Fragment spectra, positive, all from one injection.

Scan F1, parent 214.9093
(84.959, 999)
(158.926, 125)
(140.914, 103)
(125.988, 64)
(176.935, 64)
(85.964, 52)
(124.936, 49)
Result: Likely inorganic or metal-containing ion. Estimated probability 0.80. Retention time: 39 s.

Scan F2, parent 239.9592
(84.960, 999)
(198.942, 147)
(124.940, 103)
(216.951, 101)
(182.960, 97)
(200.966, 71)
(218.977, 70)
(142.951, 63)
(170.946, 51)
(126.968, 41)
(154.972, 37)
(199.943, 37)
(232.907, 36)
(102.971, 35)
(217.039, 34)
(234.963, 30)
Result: Likely inorganic or metal-containing ion. Estimated probability 0.80. Retention time: 41 s.

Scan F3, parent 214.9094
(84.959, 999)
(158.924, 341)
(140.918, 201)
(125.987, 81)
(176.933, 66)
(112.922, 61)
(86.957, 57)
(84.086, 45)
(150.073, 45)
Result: Likely inorganic or metal-containing ion. Estimated probability 0.80. Retention time: 42 s.

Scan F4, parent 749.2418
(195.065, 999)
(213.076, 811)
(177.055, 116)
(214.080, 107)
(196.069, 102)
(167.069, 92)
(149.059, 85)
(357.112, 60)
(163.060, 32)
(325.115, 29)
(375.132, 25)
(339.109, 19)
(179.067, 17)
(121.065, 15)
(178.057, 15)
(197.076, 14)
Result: Best ion formula, uncertain: C32H45O20+. This scan alone may not settle the call. Estimated probability 0.82. Retention time: 68 s.
Peaks:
- 357.112 C23H17O4+
- 213.076 C10H13O5+
- 195.065 C10H11O4+
- 177.055 C10H9O3+
- 167.069 C9H11O3+
- 149.059 C9H9O2+
Structure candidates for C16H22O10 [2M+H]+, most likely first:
- Swertiamarin, C=CC1C(OC2OC(CO)C(O)C(O)C2O)OC=C2C(=O)OCCC21O, p=0.27
- CC1CC(=O)C2(O)C(C=O)=COC(OC3OC(CO)C(O)C(O)C3O)C12 (in silico), p=0.06
- something else, p=0.67

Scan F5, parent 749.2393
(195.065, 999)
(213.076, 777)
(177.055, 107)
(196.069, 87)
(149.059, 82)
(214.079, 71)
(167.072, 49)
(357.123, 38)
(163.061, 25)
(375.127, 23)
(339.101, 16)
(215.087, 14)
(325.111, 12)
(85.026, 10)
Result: Best ion formula, uncertain: C32H45O20+. This scan alone may not settle the call. Estimated probability 0.76. Retention time: 71 s.
Peaks:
- 213.076 C10H13O5+
- 195.065 C10H11O4+
- 177.055 C10H9O3+
- 167.072 C9H11O3+
- 149.059 C9H9O2+
Structure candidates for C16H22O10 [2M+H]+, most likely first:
- Swertiamarin, C=CC1C(OC2OC(CO)C(O)C(O)C2O)OC=C2C(=O)OCCC21O, p=0.27
- CC1CC(=O)C2(O)C(C=O)=COC(OC3OC(CO)C(O)C(O)C3O)C12 (in silico), p=0.06
- something else, p=0.67

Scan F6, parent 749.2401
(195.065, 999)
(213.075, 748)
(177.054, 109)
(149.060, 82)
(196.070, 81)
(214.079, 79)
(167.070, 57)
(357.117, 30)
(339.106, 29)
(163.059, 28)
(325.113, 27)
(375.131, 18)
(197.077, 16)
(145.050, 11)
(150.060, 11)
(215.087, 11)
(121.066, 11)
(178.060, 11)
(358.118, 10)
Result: Best ion formula, uncertain: C32H45O20+. This scan alone may not settle the call. Estimated probability 0.66. Retention time: 71 s.
Peaks:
- 213.075 C10H13O5+
- 195.065 C10H11O4+
- 177.054 C10H9O3+
- 167.070 C9H11O3+
- 149.060 C9H9O2+
Structure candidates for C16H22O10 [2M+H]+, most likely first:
- Swertiamarin, C=CC1C(OC2OC(CO)C(O)C(O)C2O)OC=C2C(=O)OCCC21O, p=0.23
- CC1CC(=O)C2(O)C(C=O)=COC(OC3OC(CO)C(O)C(O)C3O)C12 (in silico), p=0.05
- something else, p=0.72

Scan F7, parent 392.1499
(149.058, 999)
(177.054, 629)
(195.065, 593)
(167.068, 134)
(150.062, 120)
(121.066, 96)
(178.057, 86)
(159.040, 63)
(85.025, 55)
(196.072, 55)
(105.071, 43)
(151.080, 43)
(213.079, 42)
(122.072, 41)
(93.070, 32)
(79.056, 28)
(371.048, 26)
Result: [M+NH4]+ of C16H22O10; probably Geniposidic acid, O=C(O)C1=COC(OC2OC(CO)C(O)C(O)C2O)C2C(CO)=CCC12 or a near isomer. Class: Prenol lipids. Estimated probability 0.71. Retention time: 76 s.
Peaks:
- 195.065 C10H11O4+
- 177.054 C10H9O3+
- 167.068 C9H11O3+
- 149.058 C9H9O2+
- 121.066 C8H9O+
- 105.071 C8H9+
Structure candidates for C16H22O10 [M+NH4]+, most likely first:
- Geniposidic acid, O=C(O)C1=COC(OC2OC(CO)C(O)C(O)C2O)C2C(CO)=CCC12, p=0.36
- something else, p=0.64

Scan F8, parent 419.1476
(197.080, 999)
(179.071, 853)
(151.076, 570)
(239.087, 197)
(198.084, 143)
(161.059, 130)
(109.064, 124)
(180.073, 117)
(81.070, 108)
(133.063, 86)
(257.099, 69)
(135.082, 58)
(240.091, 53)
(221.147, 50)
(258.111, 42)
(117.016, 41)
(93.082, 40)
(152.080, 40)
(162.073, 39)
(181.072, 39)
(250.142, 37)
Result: Best ion formula, uncertain: C23H24NaO6+. Another ion of the same compound would help confirm this. Estimated probability 0.53. Retention time: 249 s.
Peaks:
- 239.087 C10H16NaO5+
- 179.071 C10H11O3+
- 161.059 C10H9O2+
- 151.076 C9H11O2+
- 135.082 C9H11O+
- 117.016 C2H6NaO4+
- 81.070 C6H9+

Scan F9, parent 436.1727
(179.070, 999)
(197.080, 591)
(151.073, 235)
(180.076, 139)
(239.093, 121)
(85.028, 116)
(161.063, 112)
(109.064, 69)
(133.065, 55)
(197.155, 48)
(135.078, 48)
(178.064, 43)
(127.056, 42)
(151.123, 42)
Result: Best ion formula, uncertain: C23H27NNaO6+. Another ion of the same compound would help confirm this. Estimated probability 0.59. Retention time: 250 s.
Peaks:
- 239.093 C12H15O5+
- 197.155 C12H21O2+
- 151.073 C7H12NaO2+
- 135.078 C7H12NaO+
- 133.065 C9H9O+
- 85.028 C4H5O2+

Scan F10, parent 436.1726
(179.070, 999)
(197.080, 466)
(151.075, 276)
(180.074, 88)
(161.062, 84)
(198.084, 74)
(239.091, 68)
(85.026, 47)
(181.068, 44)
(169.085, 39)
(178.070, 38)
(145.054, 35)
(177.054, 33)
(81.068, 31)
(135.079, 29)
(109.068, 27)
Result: Best ion formula, uncertain: C23H27NNaO6+. Another ion of the same compound would help confirm this. Estimated probability 0.53. Retention time: 254 s.
Peaks:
- 85.026 C2H6NaO2+

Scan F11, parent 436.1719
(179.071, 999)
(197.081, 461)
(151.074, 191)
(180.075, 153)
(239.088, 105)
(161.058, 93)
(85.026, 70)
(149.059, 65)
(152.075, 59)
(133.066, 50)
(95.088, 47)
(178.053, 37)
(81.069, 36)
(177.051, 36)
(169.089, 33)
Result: Best ion formula, uncertain: C23H27NNaO6+. Another ion of the same compound would help confirm this. Estimated probability 0.50. Retention time: 255 s.
Peaks:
- 197.081 C10H13O4+
- 179.071 C10H11O3+
- 149.059 C9H9O2+
- 133.066 C9H9O+
- 85.026 C2H6NaO2+

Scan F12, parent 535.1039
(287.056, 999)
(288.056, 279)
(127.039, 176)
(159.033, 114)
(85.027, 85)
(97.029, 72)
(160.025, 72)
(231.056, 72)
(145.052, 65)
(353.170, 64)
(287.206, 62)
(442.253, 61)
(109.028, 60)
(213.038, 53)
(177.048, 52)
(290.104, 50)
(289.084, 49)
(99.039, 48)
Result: [M+H]+ of C24H22O14; a weak lead is UNII-Y21Y84KXUM, O=C(O)CC(=O)OCC1OC(Oc2c(-c3ccc(O)cc3)oc3cc(O)cc(O)c3c2=O)C(O)C(O)C1O or something close to it. Class: Flavonoids. This scan alone may not settle the call. Estimated probability 0.64. Retention time: 411 s.
Peaks:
- 289.084 C19H13O3+
- 287.056 C15H11O6+
- 213.038 C9H9O6+
- 127.039 C6H7O3+
- 109.028 C6H5O2+
- 97.029 C5H5O2+
- 85.027 C4H5O2+
Structure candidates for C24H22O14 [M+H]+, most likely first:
- UNII-Y21Y84KXUM, O=C(O)CC(=O)OCC1OC(Oc2c(-c3ccc(O)cc3)oc3cc(O)cc(O)c3c2=O)C(O)C(O)C1O, p=0.64
- something else, p=0.36

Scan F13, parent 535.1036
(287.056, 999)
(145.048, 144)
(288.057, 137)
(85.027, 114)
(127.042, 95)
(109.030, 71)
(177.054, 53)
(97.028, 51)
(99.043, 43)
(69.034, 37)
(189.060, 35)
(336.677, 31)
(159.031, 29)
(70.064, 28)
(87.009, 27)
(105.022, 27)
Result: [M+H]+ of C24H22O14; a weak lead is UNII-Y21Y84KXUM, O=C(O)CC(=O)OCC1OC(Oc2c(-c3ccc(O)cc3)oc3cc(O)cc(O)c3c2=O)C(O)C(O)C1O or something close to it. Class: Flavonoids. This scan alone may not settle the call. Estimated probability 0.65. Retention time: 414 s.
Peaks:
- 287.056 C15H11O6+
- 177.054 C10H9O3+
- 145.048 C6H9O4+
- 109.030 C6H5O2+
- 99.043 C5H7O2+
- 97.028 C5H5O2+
- 85.027 C4H5O2+
Structure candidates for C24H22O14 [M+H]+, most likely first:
- UNII-Y21Y84KXUM, O=C(O)CC(=O)OCC1OC(Oc2c(-c3ccc(O)cc3)oc3cc(O)cc(O)c3c2=O)C(O)C(O)C1O, p=0.65
- something else, p=0.35

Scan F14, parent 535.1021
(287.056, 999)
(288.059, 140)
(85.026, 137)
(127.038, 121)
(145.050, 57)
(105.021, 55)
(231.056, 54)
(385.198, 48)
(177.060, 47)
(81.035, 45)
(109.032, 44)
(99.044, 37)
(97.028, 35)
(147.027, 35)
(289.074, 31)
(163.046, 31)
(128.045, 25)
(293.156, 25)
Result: [M+H]+ of C24H22O14; a weak lead is UNII-Y21Y84KXUM, O=C(O)CC(=O)OCC1OC(Oc2c(-c3ccc(O)cc3)oc3cc(O)cc(O)c3c2=O)C(O)C(O)C1O or something close to it. This scan alone may not settle the call. Estimated probability 0.58. Retention time: 415 s.
Peaks:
- 287.056 C15H11O6+
- 145.050 C6H9O4+
- 127.038 C6H7O3+
- 85.026 C4H5O2+
Structure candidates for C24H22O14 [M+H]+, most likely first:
- UNII-Y21Y84KXUM, O=C(O)CC(=O)OCC1OC(Oc2c(-c3ccc(O)cc3)oc3cc(O)cc(O)c3c2=O)C(O)C(O)C1O, p=0.58
- something else, p=0.42

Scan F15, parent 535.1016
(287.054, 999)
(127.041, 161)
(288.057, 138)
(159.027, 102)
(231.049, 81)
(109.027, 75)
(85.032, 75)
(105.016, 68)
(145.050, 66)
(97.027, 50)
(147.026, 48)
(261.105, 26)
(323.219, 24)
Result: Best ion formula, uncertain: C24H23O14+. This scan alone may not settle the call. Estimated probability 0.70. Retention time: 416 s.
Peaks:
- 287.054 C15H11O6+
- 231.049 C9H11O7+
- 159.027 C6H7O5+
- 145.050 C6H9O4+
- 109.027 C6H5O2+
- 105.016 C3H5O4+
- 97.027 C5H5O2+
Structure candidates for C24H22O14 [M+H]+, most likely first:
- UNII-Y21Y84KXUM, O=C(O)CC(=O)OCC1OC(Oc2c(-c3ccc(O)cc3)oc3cc(O)cc(O)c3c2=O)C(O)C(O)C1O, p=0.47
- something else, p=0.53

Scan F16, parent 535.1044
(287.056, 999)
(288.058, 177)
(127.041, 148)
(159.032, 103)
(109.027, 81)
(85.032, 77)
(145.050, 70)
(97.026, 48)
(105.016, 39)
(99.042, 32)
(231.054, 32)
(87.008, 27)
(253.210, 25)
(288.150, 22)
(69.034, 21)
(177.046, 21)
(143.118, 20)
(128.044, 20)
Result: [M+H]+ of C24H22O14; a weak lead is UNII-Y21Y84KXUM, O=C(O)CC(=O)OCC1OC(Oc2c(-c3ccc(O)cc3)oc3cc(O)cc(O)c3c2=O)C(O)C(O)C1O or something close to it. Class: Flavonoids. This scan alone may not settle the call. Estimated probability 0.64. Retention time: 417 s.
Peaks:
- 287.056 C15H11O6+
- 145.050 C6H9O4+
- 127.041 C6H7O3+
- 109.027 C6H5O2+
Structure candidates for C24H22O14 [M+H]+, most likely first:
- UNII-Y21Y84KXUM, O=C(O)CC(=O)OCC1OC(Oc2c(-c3ccc(O)cc3)oc3cc(O)cc(O)c3c2=O)C(O)C(O)C1O, p=0.64
- something else, p=0.36

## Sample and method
Organism: Eremophila willsii
MS platform: micrOTOF-Q II
Preparation in this study: Leaf material extracted (weight normalised), 50% acetonitrile extract, LC-MS/MS on micrOTOF-Q II, used for feature-based molecular networking.
This injection: setting: eremean; phylogenetic clade: h12; material: leaf extract
Study: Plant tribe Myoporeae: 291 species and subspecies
